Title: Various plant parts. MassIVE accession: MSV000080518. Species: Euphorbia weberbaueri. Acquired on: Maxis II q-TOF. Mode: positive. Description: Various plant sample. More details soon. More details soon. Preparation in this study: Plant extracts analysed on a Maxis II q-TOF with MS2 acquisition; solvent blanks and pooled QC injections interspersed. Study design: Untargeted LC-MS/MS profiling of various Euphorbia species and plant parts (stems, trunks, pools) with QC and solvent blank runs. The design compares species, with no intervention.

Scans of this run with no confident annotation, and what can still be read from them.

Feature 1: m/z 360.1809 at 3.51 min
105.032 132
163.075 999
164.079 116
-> [M+NH4]+ of C20H22O5; best candidate, uncertain: Di(propylene glycol) dibenzoate, CC(COCC(C)OC(=O)c1ccccc1)OC(=O)c1ccccc1. Class: Benzene and substituted derivatives.
Structure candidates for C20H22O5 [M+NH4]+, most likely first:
  Di(propylene glycol) dibenzoate, CC(COCC(C)OC(=O)c1ccccc1)OC(=O)c1ccccc1 63%
  2-(2-benzoyloxypropoxy)propyl benzoate, CC(COC(=O)c1ccccc1)OCC(C)OC(=O)c1ccccc1 14%
  2-(1-benzoyloxypropan-2-yloxy)propyl benzoate, CC(COC(=O)c1ccccc1)OC(C)COC(=O)c1ccccc1 6%
  3-(3-benzoyloxypropoxy)propyl benzoate, O=C(OCCCOCCCOC(=O)c1ccccc1)c1ccccc1 4%
  none of these 13%
Fragment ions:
  163.075 C10H11O2+
  105.032 C7H5O+

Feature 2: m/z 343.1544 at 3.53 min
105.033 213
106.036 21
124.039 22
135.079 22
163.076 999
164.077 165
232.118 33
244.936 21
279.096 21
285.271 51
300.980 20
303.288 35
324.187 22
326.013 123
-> [M+H]+ of C20H22O5; a weak lead is Di(propylene glycol) dibenzoate, CC(COCC(C)OC(=O)c1ccccc1)OC(=O)c1ccccc1 or something close to it. A better scan would help confirm this.
Structure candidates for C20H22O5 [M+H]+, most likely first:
  Di(propylene glycol) dibenzoate, CC(COCC(C)OC(=O)c1ccccc1)OC(=O)c1ccccc1 37%
  2-(2-benzoyloxypropoxy)propyl benzoate, CC(COC(=O)c1ccccc1)OCC(C)OC(=O)c1ccccc1 4%
  none of these 59%
Fragment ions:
  163.076 C10H11O2+
  105.033 C7H5O+

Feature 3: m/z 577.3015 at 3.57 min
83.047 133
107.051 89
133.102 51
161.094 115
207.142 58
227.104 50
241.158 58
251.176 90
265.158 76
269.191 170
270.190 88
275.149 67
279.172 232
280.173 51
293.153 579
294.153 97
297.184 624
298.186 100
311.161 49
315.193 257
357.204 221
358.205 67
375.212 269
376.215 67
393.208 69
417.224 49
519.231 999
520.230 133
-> The ion is C31H45O10+. This ion alone may not settle the call.
Fragment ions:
  417.224 C24H33O6+
  393.208 C18H33O9+
  375.212 C22H31O5+
  357.204 C22H29O4+
  315.193 C20H27O3+
  311.161 C20H23O3+
  297.184 C20H25O2+
  293.153 C20H21O2+
  279.172 C20H23O+
  275.149 C13H23O6+
  269.191 C19H25O+
  265.158 C19H21O+
  251.176 C19H23+
  241.158 C17H21O+
  227.104 C15H15O2+
  161.094 C11H13O+
  133.102 C10H13+
  107.051 C7H7O+
  83.047 C5H7O+

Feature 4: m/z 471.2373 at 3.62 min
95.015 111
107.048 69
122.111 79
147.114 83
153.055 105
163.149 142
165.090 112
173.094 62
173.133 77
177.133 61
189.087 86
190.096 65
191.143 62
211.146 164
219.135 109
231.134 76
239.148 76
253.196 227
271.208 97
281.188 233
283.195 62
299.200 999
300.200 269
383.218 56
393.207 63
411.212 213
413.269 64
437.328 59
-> Ion formula probably C27H35O7+.
Fragment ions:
  411.212 C25H31O5+
  393.207 C25H29O4+
  383.218 C24H31O4+
  299.200 C20H27O2+
  281.188 C20H25O+
  271.208 C19H27O+
  253.196 C19H25+
  239.148 C10H23O6+
  219.135 C14H19O2+
  211.146 C16H19+
  191.143 C13H19O+
  173.133 C13H17+
  173.094 C12H13O+
  165.090 C10H13O2+
  163.149 C12H19+
  153.055 C8H9O3+
  107.048 C7H7O+

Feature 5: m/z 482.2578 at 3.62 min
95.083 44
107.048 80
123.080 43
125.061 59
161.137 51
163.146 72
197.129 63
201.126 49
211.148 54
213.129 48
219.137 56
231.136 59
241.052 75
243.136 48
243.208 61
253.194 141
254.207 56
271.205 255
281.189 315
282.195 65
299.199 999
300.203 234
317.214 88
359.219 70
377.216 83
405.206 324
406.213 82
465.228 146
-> Ion formula probably C28H36NO6+.
Fragment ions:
  465.228 C28H33O6+
  405.206 C26H29O4+
  359.219 C22H31O4+
  299.199 C20H27O2+
  281.189 C20H25O+
  271.205 C19H27O+
  253.194 C19H25+
  243.208 C18H27+
  243.136 C16H19O2+
  231.136 C15H19O2+
  219.137 C14H19O2+
  213.129 C15H17O+
  211.148 C16H19+
  201.126 C14H17O+
  163.146 C12H19+
  125.061 C7H9O2+
  123.080 C8H11O+
  107.048 C7H7O+

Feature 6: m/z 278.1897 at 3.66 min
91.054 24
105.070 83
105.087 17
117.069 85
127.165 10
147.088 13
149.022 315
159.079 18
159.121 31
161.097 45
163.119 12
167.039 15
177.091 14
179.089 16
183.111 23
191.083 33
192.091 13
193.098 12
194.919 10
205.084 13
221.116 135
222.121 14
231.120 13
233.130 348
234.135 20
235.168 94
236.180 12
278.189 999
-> The ion is C20H24N+.

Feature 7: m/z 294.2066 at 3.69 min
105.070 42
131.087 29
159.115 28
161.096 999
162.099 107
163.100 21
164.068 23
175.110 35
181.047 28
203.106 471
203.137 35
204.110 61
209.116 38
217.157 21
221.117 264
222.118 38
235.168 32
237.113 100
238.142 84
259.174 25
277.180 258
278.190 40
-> C17H28NO3+; most likely C17H24O3 as [M+NH4]+. No structure assigned.
Fragment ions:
  277.180 C17H25O3+
  238.142 C13H20NO3+
  221.117 C13H17O3+
  161.096 C11H13O+
  105.070 C8H9+

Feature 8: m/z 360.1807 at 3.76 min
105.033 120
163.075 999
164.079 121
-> [M+NH4]+ of C20H22O5; best candidate, uncertain: Di(propylene glycol) dibenzoate, CC(COCC(C)OC(=O)c1ccccc1)OC(=O)c1ccccc1.
Structure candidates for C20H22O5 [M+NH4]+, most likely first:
  Di(propylene glycol) dibenzoate, CC(COCC(C)OC(=O)c1ccccc1)OC(=O)c1ccccc1 63%
  2-(2-benzoyloxypropoxy)propyl benzoate, CC(COC(=O)c1ccccc1)OCC(C)OC(=O)c1ccccc1 14%
  2-(1-benzoyloxypropan-2-yloxy)propyl benzoate, CC(COC(=O)c1ccccc1)OC(C)COC(=O)c1ccccc1 6%
  3-(3-benzoyloxypropoxy)propyl benzoate, O=C(OCCCOCCCOC(=O)c1ccccc1)c1ccccc1 4%
  none of these 13%
Fragment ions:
  163.075 C10H11O2+
  105.033 C7H5O+

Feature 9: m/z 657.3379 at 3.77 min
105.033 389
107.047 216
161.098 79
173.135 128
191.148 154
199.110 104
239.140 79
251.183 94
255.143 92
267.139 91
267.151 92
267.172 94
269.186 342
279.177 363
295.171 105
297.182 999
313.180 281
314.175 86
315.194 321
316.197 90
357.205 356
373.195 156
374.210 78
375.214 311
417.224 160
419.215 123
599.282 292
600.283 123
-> Ion formula probably C35H49N2O10+. This ion alone may not settle the call.
Fragment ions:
  599.282 C33H43O10+
  419.215 C22H31N2O6+
  374.210 C25H28NO2+
  314.175 C19H24NO3+
  313.180 C20H25O3+
  295.171 C20H23O2+
  267.151 C17H19N2O+
  267.139 C18H19O2+
  255.143 C10H23O7+
  251.183 C12H27O5+
  239.140 C12H19N2O3+
  199.110 C14H15O+
  105.033 C7H5O+

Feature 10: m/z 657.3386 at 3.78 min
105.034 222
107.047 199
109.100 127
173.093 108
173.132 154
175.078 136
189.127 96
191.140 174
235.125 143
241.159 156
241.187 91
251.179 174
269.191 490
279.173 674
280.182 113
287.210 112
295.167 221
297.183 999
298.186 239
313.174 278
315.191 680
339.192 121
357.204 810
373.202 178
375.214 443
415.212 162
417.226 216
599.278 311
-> Ion formula probably C35H49N2O10+. This ion alone may not settle the call.
Fragment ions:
  599.278 C33H43O10+
  415.212 C24H31O6+
  373.202 C22H29O5+
  313.174 C15H25N2O5+
  287.210 C18H27N2O+
  269.191 C19H25O+
  251.179 C19H23+
  241.159 C17H21O+
  235.125 C16H15N2+
  191.140 C8H19N2O3+
  189.127 C13H17O+
  173.132 C13H17+
  173.093 C7H13N2O3+
  109.100 C8H13+
  107.047 C7H7O+
  105.034 C7H5O+

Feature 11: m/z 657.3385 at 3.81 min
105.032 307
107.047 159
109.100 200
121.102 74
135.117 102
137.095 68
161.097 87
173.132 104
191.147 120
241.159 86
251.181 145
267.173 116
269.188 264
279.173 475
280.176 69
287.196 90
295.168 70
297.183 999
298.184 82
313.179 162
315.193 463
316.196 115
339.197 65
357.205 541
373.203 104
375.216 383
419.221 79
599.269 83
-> Ion formula probably C35H49N2O10+. This ion alone may not settle the call.
Fragment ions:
  287.196 C14H27N2O4+
  267.173 C19H23O+
  251.181 C19H23+
  241.159 C17H21O+
  173.132 C13H17+
  161.097 C11H13O+
  137.095 C9H13O+
  135.117 C10H15+
  121.102 C9H13+
  109.100 C8H13+
  107.047 C2H7N2O3+
  105.032 C7H5O+

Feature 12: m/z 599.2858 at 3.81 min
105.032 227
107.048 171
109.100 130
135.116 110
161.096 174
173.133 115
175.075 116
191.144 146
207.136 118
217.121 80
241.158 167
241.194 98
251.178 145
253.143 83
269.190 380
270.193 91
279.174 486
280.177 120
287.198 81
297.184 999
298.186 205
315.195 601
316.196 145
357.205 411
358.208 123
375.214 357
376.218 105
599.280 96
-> C33H43O10+; most likely C33H42O10 as [M+H]+. No structure assigned.
Fragment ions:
  599.280 C33H43O10+ precursor
  375.214 C22H31O5+
  357.205 C22H29O4+
  315.195 C20H27O3+
  297.184 C20H25O2+
  287.198 C19H27O2+
  279.174 C20H23O+
  269.190 C19H25O+
  253.143 C14H21O4+
  251.178 C19H23+
  241.194 C18H25+
  241.158 C17H21O+
  217.121 C14H17O2+
  207.136 C13H19O2+
  191.144 C13H19O+
  175.075 C11H11O2+
  173.133 C13H17+
  161.096 C11H13O+
  135.116 C10H15+
  109.100 C8H13+
  107.048 C7H7O+
  105.032 C7H5O+

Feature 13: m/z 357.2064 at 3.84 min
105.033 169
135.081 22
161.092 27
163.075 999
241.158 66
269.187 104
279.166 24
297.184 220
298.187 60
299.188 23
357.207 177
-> Ion formula probably C22H29O4+.
Fragment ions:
  357.207 C22H29O4+ precursor
  297.184 C20H25O2+
  269.187 C19H25O+
  241.158 C17H21O+
  163.075 C10H11O2+
  105.033 C7H5O+

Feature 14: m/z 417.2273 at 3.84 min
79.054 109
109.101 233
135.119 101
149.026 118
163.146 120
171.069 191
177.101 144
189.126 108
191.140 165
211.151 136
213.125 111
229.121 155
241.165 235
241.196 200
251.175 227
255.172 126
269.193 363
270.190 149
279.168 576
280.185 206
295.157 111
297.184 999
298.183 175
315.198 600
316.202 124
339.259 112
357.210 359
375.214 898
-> Ion formula probably C24H33O6+. A better scan would help confirm this.
Fragment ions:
  375.214 C22H31O5+
  315.198 C20H27O3+
  297.184 C20H25O2+
  295.157 C16H23O5+
  255.172 C18H23O+
  241.196 C18H25+
  229.121 C15H17O2+
  213.125 C15H17O+
  189.126 C13H17O+
  163.146 C12H19+
  109.101 C8H13+
  79.054 C6H7+

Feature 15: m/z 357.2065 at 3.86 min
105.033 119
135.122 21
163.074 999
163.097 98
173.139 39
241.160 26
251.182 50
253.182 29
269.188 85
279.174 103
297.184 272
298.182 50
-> Ion formula probably C22H29O4+.
Fragment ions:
  297.184 C20H25O2+
  279.174 C20H23O+
  269.188 C19H25O+
  251.182 C19H23+
  163.097 C7H15O4+
  163.074 C10H11O2+
  105.033 C7H5O+

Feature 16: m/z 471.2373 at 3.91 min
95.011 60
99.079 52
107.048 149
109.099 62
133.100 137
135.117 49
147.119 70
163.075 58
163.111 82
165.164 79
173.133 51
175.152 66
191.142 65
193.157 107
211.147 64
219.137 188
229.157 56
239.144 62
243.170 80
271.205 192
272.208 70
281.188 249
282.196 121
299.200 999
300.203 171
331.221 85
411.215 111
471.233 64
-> Ion formula probably C27H35O7+.
Fragment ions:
  471.233 C27H35O7+ precursor
  411.215 C25H31O5+
  299.200 C20H27O2+
  281.188 C20H25O+
  271.205 C19H27O+
  239.144 C17H19O+
  229.157 C16H21O+
  219.137 C14H19O2+
  211.147 C16H19+
  193.157 C13H21O+
  191.142 C13H19O+
  173.133 C13H17+
  165.164 C12H21+
  163.111 C11H15O+
  163.075 C10H11O2+
  135.117 C10H15+
  133.100 C10H13+
  109.099 C8H13+
  107.048 C7H7O+
  99.079 C6H11O+
  95.011 C5H3O2+

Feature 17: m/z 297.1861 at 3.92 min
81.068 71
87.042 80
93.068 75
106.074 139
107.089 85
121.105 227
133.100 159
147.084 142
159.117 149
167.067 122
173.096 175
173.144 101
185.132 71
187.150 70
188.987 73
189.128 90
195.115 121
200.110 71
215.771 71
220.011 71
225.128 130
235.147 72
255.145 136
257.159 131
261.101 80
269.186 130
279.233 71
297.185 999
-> Ion formula probably C20H25O2+. A better scan would help confirm this.

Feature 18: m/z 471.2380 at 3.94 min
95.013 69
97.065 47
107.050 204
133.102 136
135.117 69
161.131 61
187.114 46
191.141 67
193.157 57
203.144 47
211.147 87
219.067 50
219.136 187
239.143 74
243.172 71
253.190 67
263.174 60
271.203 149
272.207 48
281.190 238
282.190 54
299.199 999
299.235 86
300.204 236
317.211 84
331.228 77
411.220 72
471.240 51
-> Ion formula probably C27H35O7+.
Fragment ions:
  471.240 C27H35O7+ precursor
  411.220 C25H31O5+
  331.228 C21H31O3+
  317.211 C20H29O3+
  299.235 C21H31O+
  299.199 C20H27O2+
  281.190 C20H25O+
  271.203 C19H27O+
  243.172 C17H23O+
  239.143 C17H19O+
  219.136 C14H19O2+
  219.067 C12H11O4+
  211.147 C16H19+
  203.144 C14H19O+
  193.157 C13H21O+
  191.141 C13H19O+
  161.131 C12H17+
  135.117 C10H15+
  133.102 C10H13+
  107.050 C7H7O+
  97.065 C6H9O+
  95.013 C5H3O2+

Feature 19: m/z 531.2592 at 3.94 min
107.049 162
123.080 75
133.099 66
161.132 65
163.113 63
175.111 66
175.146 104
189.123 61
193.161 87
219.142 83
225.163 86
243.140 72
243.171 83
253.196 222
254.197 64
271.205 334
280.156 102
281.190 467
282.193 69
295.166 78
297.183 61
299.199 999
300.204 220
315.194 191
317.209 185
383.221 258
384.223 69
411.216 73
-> Ion formula probably C29H39O9+.
Fragment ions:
  411.216 C25H31O5+
  383.221 C24H31O4+
  317.209 C20H29O3+
  315.194 C20H27O3+
  299.199 C20H27O2+
  297.183 C20H25O2+
  295.166 C20H23O2+
  281.190 C20H25O+
  271.205 C19H27O+
  253.196 C19H25+
  243.171 C17H23O+
  225.163 C17H21+
  175.146 C13H19+
  175.111 C12H15O+
  163.113 C11H15O+
  161.132 C12H17+
  133.099 C10H13+
  123.080 C8H11O+
  107.049 C7H7O+
